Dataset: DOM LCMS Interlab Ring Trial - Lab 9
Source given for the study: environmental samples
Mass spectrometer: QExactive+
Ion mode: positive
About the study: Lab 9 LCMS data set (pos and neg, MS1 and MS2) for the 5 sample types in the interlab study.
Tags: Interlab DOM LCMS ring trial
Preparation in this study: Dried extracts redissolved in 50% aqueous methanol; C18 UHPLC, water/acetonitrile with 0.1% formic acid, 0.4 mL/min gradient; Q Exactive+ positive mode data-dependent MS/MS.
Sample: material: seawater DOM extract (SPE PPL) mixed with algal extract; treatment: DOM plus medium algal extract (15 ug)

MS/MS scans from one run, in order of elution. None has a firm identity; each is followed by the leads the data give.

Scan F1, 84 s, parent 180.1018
180.1018 | 1000 (precursor) / 148.0755 | 498 (C9H10NO+ (CH4O lost)) / 174.9848 | 187 / 120.0809 | 73 (C8H10N+ (C2H4O2 lost)) / 162.1275 | 50 / 162.0911 | 36 (C10H12NO+ (H2O lost)) / 121.0649 | 36 (C8H9O+ (C2H5NO lost)) / 60.0815 | 34 (C3H10N+) / 152.0706 | 23 (C8H10NO2+ (C2H4 lost))
ID: C10H14NO2+; most likely C10H13NO2 as [M+H]+. No structure assigned. (p = 0.84)

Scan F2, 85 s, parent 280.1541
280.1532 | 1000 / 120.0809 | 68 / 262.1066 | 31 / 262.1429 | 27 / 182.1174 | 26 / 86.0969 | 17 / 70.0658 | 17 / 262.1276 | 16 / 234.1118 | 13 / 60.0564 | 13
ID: Fragments with one fitting formula: 120.0809 C8H10N+, 86.0969 C5H12N+. Possible markers: 120.0809 (phenylalanine immonium), 86.0969 (leucine or isoleucine immonium).

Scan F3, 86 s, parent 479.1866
138.0549 | 1000 (C7H8NO2+) / 204.0865 | 659 (C8H14NO5+) / 168.0654 | 407 (C8H10NO3+) / 186.0759 | 370 (C8H12NO4+) / 126.0550 | 294 (C6H8NO2+) / 144.0654 | 224 (C6H10NO3+) / 98.0604 | 49 (C5H8NO+) / 84.0450 | 44 (C4H6NO+)
ID: Likely (NAG)(NAM)-None, CC(=O)NC1C(OC2C(CO)OC(O)C(NC(C)=O)C2OC(C)C(=O)O)OC(CO)C(O)C1O or a close isomer (C19H32N2O13, [M+H-H2O]+). Likely class: Organooxygen compounds. (p = 0.82).
Possible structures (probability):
  (NAG)(NAM)-None, CC(=O)NC1C(OC2C(CO)OC(O)C(NC(C)=O)C2OC(C)C(=O)O)OC(CO)C(O)C1O as [M+H-H2O]+ (0.43)
  (NAG)(anNAM)-None, CC(=O)NC1C(OC2C3COC(O3)C(NC(C)=O)C2OC(C)C(=O)O)OC(CO)C(O)C1O as [M+H]+ (0.07)
  beta-MurNAc-(1->4)-GlcpNAc, CC(=O)NC1C(O)OC(CO)C(OC2OC(CO)C(O)C(OC(C)C(=O)O)C2NC(C)=O)C1O as [M+H-H2O]+ (0.07)
  CC(=O)NC1C(OC(=O)C(C)OC2C(O)C(CO)OC(O)C2NC(C)=O)OC(CO)C(O)C1O as [M+H-H2O]+ (0.03)
  none of these (0.40)

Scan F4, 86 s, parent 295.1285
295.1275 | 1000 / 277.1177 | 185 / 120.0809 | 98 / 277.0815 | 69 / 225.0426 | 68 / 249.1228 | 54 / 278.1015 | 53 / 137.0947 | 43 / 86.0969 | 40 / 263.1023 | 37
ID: Neutral losses: CH4O to 263.1023. Fragments with one fitting formula: 120.0809 C8H10N+, 86.0969 C5H12N+. Possible markers: 120.0809 (phenylalanine immonium), 86.0969 (leucine or isoleucine immonium).

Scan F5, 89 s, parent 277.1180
277.1176 | 1000 (precursor) / 259.1072 | 122 / 231.1123 | 113 (C13H15N2O2+ (CH2O2 lost)) / 176.0916 | 44 / 233.1280 | 33 (C13H17N2O2+ (CO2 lost)) / 202.1070 | 29 / 213.1018 | 29 (C13H13N2O+ (CH2O2 + H2O lost)) / 260.1277 | 26 / 101.0600 | 22 (C5H9O2+) / 115.0390 | 20 (C5H7O3+)
ID: Ion formula C14H17N2O4+; adduct and structure open. (p = 1.00)

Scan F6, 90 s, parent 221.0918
175.0864 | 1000 (C10H11N2O+ (CH2O2 lost)) / 221.0918 | 484 (precursor) / 158.0599 | 219 (C10H8NO+ (CH5NO2 lost)) / 130.0651 | 99 (C9H8N+ (C2H5NO3 lost)) / 157.0759 | 62 (C10H9N2+ (CH2O2 + H2O lost)) / 132.0443 | 52 (C8H6NO+ (C3H7NO2 lost)) / 203.0812 | 42 (C11H11N2O2+ (H2O lost)) / 204.0654 | 42 (C11H10NO3+ (NH3 lost))
ID: [M+H]+ of C11H12N2O3; best candidate, uncertain: Oxindolylalanine, NC(CC1C(=O)Nc2ccccc21)C(=O)O. (p = 0.64).
Possible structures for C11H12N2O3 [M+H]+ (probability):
  Oxindolylalanine, NC(CC1C(=O)Nc2ccccc21)C(=O)O (0.64)
  O=C(O)C1CC2c3ccccc3NOC2N1 (0.04)
  2-(3-amino-2-oxo-3,4-dihydro-1H-quinolin-4-yl)acetic acid, NC1C(=O)Nc2ccccc2C1CC(=O)O (0.04)
  O=C(O)C1CC2(O)c3ccccc3NC2N1 (0.03)
  none of these (0.25)

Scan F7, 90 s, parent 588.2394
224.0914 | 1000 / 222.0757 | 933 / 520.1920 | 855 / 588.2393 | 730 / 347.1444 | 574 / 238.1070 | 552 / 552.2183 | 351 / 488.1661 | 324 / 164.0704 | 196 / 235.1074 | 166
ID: Unknown.

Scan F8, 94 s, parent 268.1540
268.1535 | 1000 (precursor) / 250.1071 | 76 / 250.1434 | 48 (C14H20NO3+ (H2O lost)) / 250.0712 | 26 / 194.1173 | 25 (C11H16NO2+ (C3H6O2 lost)) / 179.0816 | 22 / 222.1127 | 20 (C12H16NO3+ (C2H6O lost)) / 157.0971 | 19 / 120.0809 | 19 (C8H10N+) / 140.0706 | 19 (C7H10NO2+)
ID: C14H22NO4+; most likely C14H21NO4 as [M+H]+. No structure assigned. (p = 0.81)

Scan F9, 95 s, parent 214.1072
214.1072 | 1000 (precursor) / 168.1017 | 728 (C9H14NO2+ (CH2O2 lost)) / 122.0965 | 459 (C8H12N+ (C2H4O4 lost)) / 196.1330 | 191 / 196.0967 | 174 (C10H14NO3+ (H2O lost)) / 126.0550 | 150 (C6H8NO2+ (C4H8O2 lost)) / 140.1068 | 134 (C8H14NO+ (C2H2O3 lost)) / 154.0861 | 133 (C8H12NO2+ (C2H4O2 lost)) / 150.0912 | 130 (C9H12NO+ (CH2O2 + H2O lost)) / 158.9737 | 106
ID: [M+H]+ of C10H15NO4; best candidate, uncertain: kainic acid, C=C(C)C1CNC(C(=O)O)C1CC(=O)O. (p = 0.60).
Possible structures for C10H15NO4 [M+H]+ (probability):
  kainic acid, C=C(C)C1CNC(C(=O)O)C1CC(=O)O (0.60)
  CC1(C)OC(=O)CC2C(C(=O)O)NCC21 (0.07)
  O=C(O)CC1C(C(=O)O)NCC1C1CC1 (0.05)
  none of these (0.28)

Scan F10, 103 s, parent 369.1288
369.1291 | 1000 (precursor) / 351.1188 | 589 (C16H19N2O7+ (H2O lost)) / 337.1027 | 157 / 319.0922 | 143 (C15H15N2O6+ (CH6O2 lost)) / 291.0976 | 102 (C14H15N2O5+ (C2H6O3 lost)) / 333.1100 | 84 / 275.1019 | 81 / 323.1249 | 80 (C15H19N2O6+ (CH2O2 lost)) / 307.1284 | 72 / 351.1552 | 72
ID: C16H21N2O8+; most likely C16H20N2O8 as [M+H]+. No structure assigned. (p = 0.83)

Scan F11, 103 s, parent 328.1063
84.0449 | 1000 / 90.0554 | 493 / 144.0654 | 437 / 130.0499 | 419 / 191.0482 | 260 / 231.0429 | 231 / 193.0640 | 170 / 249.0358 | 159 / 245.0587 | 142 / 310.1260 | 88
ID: Fragments with one fitting formula: 144.0654 C6H10NO3+, 130.0499 C5H8NO3+, 90.0554 C3H8NO2+, 84.0449 C4H6NO+. Possible markers: 84.0449 (glutamate or glutamine fragment).

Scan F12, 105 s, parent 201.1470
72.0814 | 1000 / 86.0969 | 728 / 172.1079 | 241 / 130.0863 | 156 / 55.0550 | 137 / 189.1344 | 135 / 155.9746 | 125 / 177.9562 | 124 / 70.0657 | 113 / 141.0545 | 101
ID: Fragments with one fitting formula: 130.0863 C6H12NO2+.

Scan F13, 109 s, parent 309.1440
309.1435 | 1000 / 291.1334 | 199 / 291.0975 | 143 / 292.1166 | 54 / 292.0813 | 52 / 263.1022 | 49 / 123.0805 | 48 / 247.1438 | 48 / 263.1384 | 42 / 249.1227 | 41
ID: Ion formula C15H21N2O5+; adduct and structure open.

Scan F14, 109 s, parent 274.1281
88.0761 | 1000 (C4H10NO+) / 161.0919 | 777 / 274.1273 | 574 (precursor) / 86.0969 | 538 (C5H12N+) / 144.0654 | 504 (C6H10NO3+) / 256.1179 | 440 (C12H18NO5+ (H2O lost)) / 84.0449 | 369 (C4H6NO+) / 56.0503 | 336 (C3H6N+) / 129.1023 | 311 / 74.0606 | 241 (C3H8NO+)
ID: C12H20NO6+; most likely C12H19NO6 as [M+H]+. No structure assigned. (p = 0.81)

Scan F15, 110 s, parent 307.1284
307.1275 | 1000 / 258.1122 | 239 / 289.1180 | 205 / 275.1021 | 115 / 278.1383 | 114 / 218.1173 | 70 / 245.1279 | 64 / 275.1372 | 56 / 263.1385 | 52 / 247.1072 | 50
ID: Neutral losses: H2O to 289.1180, CH4O to 275.1021, CO2 to 263.1385, C2H4O2 to 247.1072.

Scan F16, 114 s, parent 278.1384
278.1378 | 1000 (precursor) / 260.1273 | 48 / 246.1123 | 32 (C14H16NO3+ (CH4O lost)) / 85.0289 | 25 (C4H5O2+) / 246.1335 | 24 / 234.1483 | 23 / 84.0449 | 23 (C4H6NO+) / 260.1633 | 20 / 232.0962 | 20 / 228.1228 | 19 (C11H18NO4+ (C4H2 lost))
ID: Ion formula C15H20NO4+; adduct and structure open. (p = 0.98)

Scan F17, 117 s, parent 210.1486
210.1486 | 1000 (precursor) / 178.0860 | 144 / 192.1017 | 136 / 110.0966 | 124 (C7H12N+) / 136.1120 | 95 (C9H14N+ (C3H6O2 lost)) / 150.0912 | 46 (C9H12NO+ (C3H8O lost)) / 192.0654 | 36 / 164.1070 | 33 (C10H14NO+ (C2H6O lost)) / 150.0548 | 30 / 192.1380 | 26 (C12H18NO+ (H2O lost))
ID: Ion formula C12H20NO2+; adduct and structure open. (p = 0.97)

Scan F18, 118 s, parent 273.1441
130.0863 | 1000 (C6H12NO2+) / 255.1487 | 441 / 70.0658 | 305 (C4H8N+) / 240.1253 | 240 / 226.1097 | 176 / 256.1177 | 175 (C12H18NO5+ (NH3 lost)) / 84.0449 | 152 (C4H6NO+) / 273.1447 | 127 (precursor) / 86.0969 | 88 (C5H12N+) / 144.0654 | 74 (C6H10NO3+)
ID: C12H21N2O5+; most likely C12H20N2O5 as [M+H]+. No structure assigned. Likely class: Carboxylic acids and derivatives. (p = 0.90).
Possible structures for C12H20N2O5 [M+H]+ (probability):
  COC(=O)C(N)CCC(=O)N1CCCC1C(=O)OC (in silico) (0.17)
  none of these (0.83)

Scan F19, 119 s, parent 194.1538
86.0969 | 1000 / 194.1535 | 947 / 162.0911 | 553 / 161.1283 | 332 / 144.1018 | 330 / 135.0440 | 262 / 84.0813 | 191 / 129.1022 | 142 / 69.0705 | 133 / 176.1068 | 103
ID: Tentative composition C12H20NO+.

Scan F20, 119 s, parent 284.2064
239.1487 | 1000 (C10H23O6+ (C2H7N lost)) / 89.0602 | 558 (C4H9O2+) / 133.0859 | 441 (C6H13O3+) / 266.1378 | 372 / 266.1017 | 362 / 266.1748 | 218 / 238.1070 | 205 / 240.1489 | 191 / 224.0919 | 156 / 70.0657 | 144
ID: C12H30NO6+; most likely C12H26O6 as [M+NH4]+. No structure assigned. Likely class: Organooxygen compounds. A better scan would help confirm this. (p = 0.86).
Possible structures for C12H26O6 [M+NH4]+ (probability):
  3,6,9,12,15-Pentaoxaheptadecan-1-ol, CCOCCOCCOCCOCCOCCO (0.49)
  none of these (0.51)

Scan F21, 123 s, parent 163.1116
163.1116 | 1000 (precursor) / 139.9820 | 84 / 135.0804 | 76 (C9H11O+ (C2H4 lost)) / 107.0858 | 49 (C8H11+ (C3H4O lost)) / 117.0701 | 44 (C9H9+ (C2H6O lost)) / 121.0650 | 30 (C8H9O+ (C3H6 lost)) / 145.0646 | 29 / 133.9646 | 28 / 79.0547 | 24 (C6H7+ (C5H8O lost)) / 116.9663 | 24
ID: Tentative composition C11H15O+. Possibly formed in the source. (p = 0.76)

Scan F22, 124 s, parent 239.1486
89.0602 | 1000 (C4H9O2+) / 133.0859 | 380 (C6H13O3+) / 221.1278 | 372 / 221.0908 | 201 / 179.0807 | 133 / 193.0850 | 110 / 179.0699 | 104 / 83.0497 | 88 (C5H7O+) / 193.0962 | 82 / 139.0752 | 81 (C8H11O2+)
ID: Tentative composition C10H23O6+. (p = 0.63).
Possible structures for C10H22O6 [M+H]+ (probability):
  pentaethylene glycol, OCCOCCOCCOCCOCCO (0.43)
  none of these (0.57)

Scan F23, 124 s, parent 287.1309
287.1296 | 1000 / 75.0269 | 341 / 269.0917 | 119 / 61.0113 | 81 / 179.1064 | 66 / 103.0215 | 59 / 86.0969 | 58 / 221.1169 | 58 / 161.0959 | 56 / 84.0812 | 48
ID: Fragments with one fitting formula: 86.0969 C5H12N+, 84.0812 C5H10N+. Possible markers: 86.0969 (leucine or isoleucine immonium).

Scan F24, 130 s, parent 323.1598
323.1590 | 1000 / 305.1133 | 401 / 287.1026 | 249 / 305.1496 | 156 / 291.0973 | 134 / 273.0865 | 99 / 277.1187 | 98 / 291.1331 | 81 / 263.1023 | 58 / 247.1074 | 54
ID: Tentative composition C16H23N2O5+. The call may need more than this one scan.

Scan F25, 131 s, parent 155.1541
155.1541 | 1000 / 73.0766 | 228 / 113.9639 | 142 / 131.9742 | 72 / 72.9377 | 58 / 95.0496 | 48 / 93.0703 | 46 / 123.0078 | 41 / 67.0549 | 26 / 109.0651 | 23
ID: C9H19N2+; most likely C9H18N2 as [M+H]+. No structure assigned.

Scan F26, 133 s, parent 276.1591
276.1587 | 1000 (precursor) / 258.1313 | 42 / 206.1174 | 32 (C12H16NO2+ (C4H6O lost)) / 258.1479 | 30 / 120.0809 | 20 (C8H10N+) / 108.0810 | 18 (C7H10N+) / 198.1275 | 15 (C14H16N+ (C2H6O3 lost)) / 258.1115 | 14 / 216.1383 | 14 (C14H18NO+ (C2H4O2 lost)) / 230.1172 | 13 (C14H16NO2+ (C2H6O lost))
ID: Ion formula C16H22NO3+; adduct and structure open. (p = 0.99)

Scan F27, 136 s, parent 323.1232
291.0972 | 1000 (C14H15N2O5+ (CH4O lost)) / 323.1238 | 964 (precursor) / 305.1133 | 393 (C15H17N2O5+ (H2O lost)) / 305.1493 | 172 / 277.1187 | 130 (C14H17N2O4+ (CH2O2 lost)) / 291.1327 | 77 / 259.0712 | 67 (C13H11N2O4+ (C2H8O2 lost)) / 273.1226 | 53 / 306.0966 | 52 / 263.1024 | 52 (C13H15N2O4+ (C2H4O2 lost))
ID: Tentative composition C15H19N2O6+. (p = 0.53)

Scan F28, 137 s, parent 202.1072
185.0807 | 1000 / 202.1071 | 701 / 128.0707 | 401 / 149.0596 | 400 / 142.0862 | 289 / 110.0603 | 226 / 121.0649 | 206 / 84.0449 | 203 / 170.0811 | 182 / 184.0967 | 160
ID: Neutral losses: NH3 to 185.0807, H2O to 184.0967, CH4O to 170.0811, C2H4O2 to 142.0862. Fragments with one fitting formula: 170.0811 C8H12NO3+, 142.0862 C7H12NO2+, 128.0707 C6H10NO2+, 110.0603 C6H8NO+, 84.0449 C4H6NO+. Possible markers: 84.0449 (glutamate or glutamine fragment).

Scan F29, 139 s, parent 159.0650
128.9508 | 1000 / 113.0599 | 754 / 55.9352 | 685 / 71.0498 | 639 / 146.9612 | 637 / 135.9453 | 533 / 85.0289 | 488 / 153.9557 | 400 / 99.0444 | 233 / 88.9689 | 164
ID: Neutral losses: CH2O2 to 113.0599, C2H4O2 to 99.0444. Fragments with one fitting formula: 113.0599 C6H9O2+, 99.0444 C5H7O2+, 85.0289 C4H5O2+, 71.0498 C4H7O+.

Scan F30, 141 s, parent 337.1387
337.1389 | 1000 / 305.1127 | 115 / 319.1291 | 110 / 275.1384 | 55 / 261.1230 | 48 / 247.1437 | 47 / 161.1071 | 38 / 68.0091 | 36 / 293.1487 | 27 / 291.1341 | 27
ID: Ion formula C16H21N2O6+; adduct and structure open.

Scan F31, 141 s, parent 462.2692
180.1017 | 1000 (C10H14NO2+) / 120.0809 | 680 / 283.1749 | 169 (C12H27O7+) / 89.0602 | 146 (C4H9O2+) / 444.1747 | 104 / 133.0860 | 103 (C6H13O3+) / 444.1377 | 78 / 163.0751 | 60 (C10H11O2+) / 430.1609 | 48 / 86.0969 | 42
ID: Tentative composition C22H40NO9+. The call may need more than this one scan. (p = 0.68)

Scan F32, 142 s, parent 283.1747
89.0601 | 1000 (C4H9O2+ from *CCOCCO) / 133.0859 | 433 (C6H13O3+ from *CCOCCOCCO) / 283.1748 | 240 (precursor) / 265.1172 | 104 / 177.1120 | 98 (C8H17O4+ from *CCOCCOCCOCCO) / 266.1018 | 67 / 251.1013 | 44 / 69.0060 | 44 / 265.1538 | 43 / 219.1008 | 41
ID: [M+H]+ of C12H26O7, probably Hexaethylene glycol, OCCOCCOCCOCCOCCOCCO. A better scan would help confirm this. (p = 0.82).
Possible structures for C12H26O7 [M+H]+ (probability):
  Hexaethylene glycol, OCCOCCOCCOCCOCCOCCO (0.82)
  none of these (0.18)

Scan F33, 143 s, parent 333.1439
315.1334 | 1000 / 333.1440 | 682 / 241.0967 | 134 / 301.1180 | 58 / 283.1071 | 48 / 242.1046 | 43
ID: C17H21N2O5+; most likely C17H20N2O5 as [M+H]+. No structure assigned.

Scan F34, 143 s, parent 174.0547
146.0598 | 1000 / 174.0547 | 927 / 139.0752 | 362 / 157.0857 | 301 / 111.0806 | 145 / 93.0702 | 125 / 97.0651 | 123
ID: Ion formula C10H8NO2+; adduct and structure open. Possibly formed in the source.
